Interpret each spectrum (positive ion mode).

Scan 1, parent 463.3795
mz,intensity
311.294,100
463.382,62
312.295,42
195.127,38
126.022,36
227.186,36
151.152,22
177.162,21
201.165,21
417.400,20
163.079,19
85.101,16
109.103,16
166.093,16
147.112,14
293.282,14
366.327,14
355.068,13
By mass alone: 147.112 C6H15N2O2+, 85.101 C6H13+. Eluted at 509 s.

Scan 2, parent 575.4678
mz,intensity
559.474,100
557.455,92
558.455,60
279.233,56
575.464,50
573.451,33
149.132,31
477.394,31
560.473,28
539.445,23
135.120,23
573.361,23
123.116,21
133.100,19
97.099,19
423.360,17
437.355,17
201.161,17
Ion formula C36H63O5+; adduct and structure open. Eluted at 511 s.

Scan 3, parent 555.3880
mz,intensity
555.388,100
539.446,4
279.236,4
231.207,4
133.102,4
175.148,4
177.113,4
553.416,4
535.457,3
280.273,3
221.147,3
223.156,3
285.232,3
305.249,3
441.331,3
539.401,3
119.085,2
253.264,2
Tentative composition C29H56NaO8+. This ion alone may not settle the call. Eluted at 511 s.

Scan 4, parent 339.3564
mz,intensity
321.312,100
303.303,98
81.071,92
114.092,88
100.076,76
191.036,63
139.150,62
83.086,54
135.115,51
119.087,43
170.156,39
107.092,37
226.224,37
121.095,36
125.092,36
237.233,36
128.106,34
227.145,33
By mass alone: 114.092 C6H12NO+, 83.086 C6H11+. Eluted at 512 s.

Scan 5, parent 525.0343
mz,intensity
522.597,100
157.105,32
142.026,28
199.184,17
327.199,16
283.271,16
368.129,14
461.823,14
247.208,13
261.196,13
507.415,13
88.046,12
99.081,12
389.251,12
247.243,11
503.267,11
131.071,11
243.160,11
By mass alone: 131.071 C6H11O3+, 99.081 C6H11O+. Eluted at 512 s.

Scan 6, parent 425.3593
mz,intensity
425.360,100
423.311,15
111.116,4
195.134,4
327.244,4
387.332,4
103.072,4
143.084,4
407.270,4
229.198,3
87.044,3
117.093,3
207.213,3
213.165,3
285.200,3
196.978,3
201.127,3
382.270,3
Tentative composition C26H49O4+. A better scan would help confirm this. Eluted at 513 s.

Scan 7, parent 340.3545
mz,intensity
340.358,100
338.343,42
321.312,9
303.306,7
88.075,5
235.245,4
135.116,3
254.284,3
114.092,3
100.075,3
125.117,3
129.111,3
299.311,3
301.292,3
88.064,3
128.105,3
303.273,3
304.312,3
By mass alone: 114.092 C6H12NO+, 88.075 C4H10NO+. Eluted at 513 s.

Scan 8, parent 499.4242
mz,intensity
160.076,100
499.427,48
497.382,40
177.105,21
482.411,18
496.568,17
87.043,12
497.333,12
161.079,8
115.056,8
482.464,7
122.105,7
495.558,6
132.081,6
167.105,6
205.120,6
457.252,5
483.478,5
Tentatively N-behenoyl-5-hydroxytryptamide, CCCCCCCCCCCCCCCCCCCCCC(=O)NCCc1c[nH]c2ccc(O)cc12 or a related isomer (C32H54N2O2, [M+H]+). Eluted at 516 s.

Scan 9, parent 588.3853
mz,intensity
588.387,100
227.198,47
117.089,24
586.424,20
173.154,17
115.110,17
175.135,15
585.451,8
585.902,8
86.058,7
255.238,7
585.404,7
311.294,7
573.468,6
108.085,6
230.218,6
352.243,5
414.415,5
By mass alone: 173.154 C10H21O2+. Eluted at 516 s.

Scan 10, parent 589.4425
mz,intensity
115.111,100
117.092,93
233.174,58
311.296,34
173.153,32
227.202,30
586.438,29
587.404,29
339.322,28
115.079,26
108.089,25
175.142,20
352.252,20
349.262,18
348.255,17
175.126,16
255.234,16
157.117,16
Tentative composition C36H61O6+. A better scan would help confirm this. Eluted at 517 s.

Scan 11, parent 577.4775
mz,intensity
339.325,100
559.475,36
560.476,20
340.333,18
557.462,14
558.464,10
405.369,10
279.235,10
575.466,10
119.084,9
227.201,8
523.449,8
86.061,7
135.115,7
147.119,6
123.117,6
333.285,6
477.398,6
By mass alone: 123.117 C9H15+, 86.061 C4H8NO+. Eluted at 518 s.

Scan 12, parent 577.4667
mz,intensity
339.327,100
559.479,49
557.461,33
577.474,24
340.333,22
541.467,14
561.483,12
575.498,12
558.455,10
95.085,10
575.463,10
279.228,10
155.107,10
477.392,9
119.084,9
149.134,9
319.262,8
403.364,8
Tentative composition C32H65O8+. A better scan would help confirm this. Eluted at 518 s.

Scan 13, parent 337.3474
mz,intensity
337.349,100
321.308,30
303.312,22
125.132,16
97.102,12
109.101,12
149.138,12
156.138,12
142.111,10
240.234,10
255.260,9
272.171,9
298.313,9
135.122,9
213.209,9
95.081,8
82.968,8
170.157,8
By mass alone: 125.132 C9H17+, 109.101 C8H13+, 97.102 C7H13+. Eluted at 518 s.

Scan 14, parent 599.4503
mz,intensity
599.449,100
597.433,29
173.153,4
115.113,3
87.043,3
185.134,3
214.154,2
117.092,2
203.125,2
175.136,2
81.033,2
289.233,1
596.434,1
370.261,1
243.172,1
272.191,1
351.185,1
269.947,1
Tentative composition C32H64NaO8+. A better scan would help confirm this. Eluted at 519 s.

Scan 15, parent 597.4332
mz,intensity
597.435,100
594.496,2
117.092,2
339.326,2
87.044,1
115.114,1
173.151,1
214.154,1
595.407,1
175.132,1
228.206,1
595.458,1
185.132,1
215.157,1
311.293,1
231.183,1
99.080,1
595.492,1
Tentative composition C32H62NaO8+. This ion alone may not settle the call. Eluted at 520 s.

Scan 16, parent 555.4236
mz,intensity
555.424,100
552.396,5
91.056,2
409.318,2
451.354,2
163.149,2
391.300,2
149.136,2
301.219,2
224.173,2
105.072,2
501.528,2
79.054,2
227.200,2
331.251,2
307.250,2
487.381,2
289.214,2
Ion formula C30H60NaO7+; adduct and structure open. A better scan would help confirm this. Eluted at 520 s.

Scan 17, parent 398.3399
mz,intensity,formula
398.344,100,C27H44NO+ (precursor)
117.070,69,C9H9+
294.278,50,C19H36NO+ (C8H8 lost)
265.251,31,C18H33O+ (C9H11N lost)
115.055,23,C9H7+
139.153,10,
151.149,10,C11H19+
95.084,9,
195.866,9,
266.251,7,
255.181,7,
381.291,7,
109.094,6,
247.239,6,
353.226,6,
163.144,6,
123.115,6,
331.283,6,
Tentative composition C27H44NO+. A better scan would help confirm this. Eluted at 520 s.

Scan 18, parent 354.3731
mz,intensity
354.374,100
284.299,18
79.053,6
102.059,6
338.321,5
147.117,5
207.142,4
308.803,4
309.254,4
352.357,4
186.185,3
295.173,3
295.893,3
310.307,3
Ion formula C23H48NO+; adduct and structure open. A better scan would help confirm this. Eluted at 520 s.

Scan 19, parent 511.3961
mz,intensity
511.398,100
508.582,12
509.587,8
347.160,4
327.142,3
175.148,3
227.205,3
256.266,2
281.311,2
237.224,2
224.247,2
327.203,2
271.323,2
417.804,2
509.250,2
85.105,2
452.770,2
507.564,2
Tentative composition C28H56NaO6+. A better scan would help confirm this. Eluted at 521 s.

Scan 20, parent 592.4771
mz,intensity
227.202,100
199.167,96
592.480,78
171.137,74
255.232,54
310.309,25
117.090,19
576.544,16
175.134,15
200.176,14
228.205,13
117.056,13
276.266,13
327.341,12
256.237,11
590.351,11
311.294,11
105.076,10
Tentative composition C32H66NO8+. This ion alone may not settle the call. Eluted at 522 s.

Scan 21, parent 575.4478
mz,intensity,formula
199.170,100,C12H23O2+
227.201,76,C14H27O2+
255.235,64,
171.138,52,C10H19O2+
559.469,33,
557.448,31,
200.172,21,
311.299,13,
228.207,13,
279.234,13,
265.224,12,
175.143,11,
121.100,10,C9H13+
558.456,10,
97.104,10,
111.117,8,C8H15+
449.367,8,
201.178,8,
Tentative composition C32H63O8+. A better scan would help confirm this. Eluted at 522 s.
Structure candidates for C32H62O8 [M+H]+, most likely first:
- CCCCCCCCCCCC(=O)OCCOCCOCCOCCOCCOC(=O)CCCCCCCCC 10%
- none of these 90%

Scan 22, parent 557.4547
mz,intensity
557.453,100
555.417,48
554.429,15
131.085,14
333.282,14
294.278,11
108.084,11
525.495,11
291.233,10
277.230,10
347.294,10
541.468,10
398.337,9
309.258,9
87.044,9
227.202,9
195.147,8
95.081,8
Tentative composition C36H61O4+. Eluted at 522 s.

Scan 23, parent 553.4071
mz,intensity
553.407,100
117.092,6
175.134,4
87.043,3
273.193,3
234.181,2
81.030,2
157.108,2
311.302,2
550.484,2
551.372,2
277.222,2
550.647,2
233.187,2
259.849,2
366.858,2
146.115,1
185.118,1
Tentative composition C30H58NaO7+. This ion alone may not settle the call. Eluted at 524 s.

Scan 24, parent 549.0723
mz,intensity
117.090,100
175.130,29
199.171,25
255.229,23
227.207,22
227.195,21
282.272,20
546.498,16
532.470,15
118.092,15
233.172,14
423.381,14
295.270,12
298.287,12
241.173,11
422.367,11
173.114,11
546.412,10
Unknown. Eluted at 526 s.

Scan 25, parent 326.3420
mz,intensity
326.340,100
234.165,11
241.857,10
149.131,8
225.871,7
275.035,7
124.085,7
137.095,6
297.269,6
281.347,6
Tentative composition C21H44NO+. A better scan would help confirm this. Eluted at 527 s.

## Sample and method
Sample origin: Homo sapiens
Acquired on: maXis
Study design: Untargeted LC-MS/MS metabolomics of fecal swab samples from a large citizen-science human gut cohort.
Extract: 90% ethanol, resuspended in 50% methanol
Clinical group: healthy
Material: feces
Project: AmericanGut3K dataset
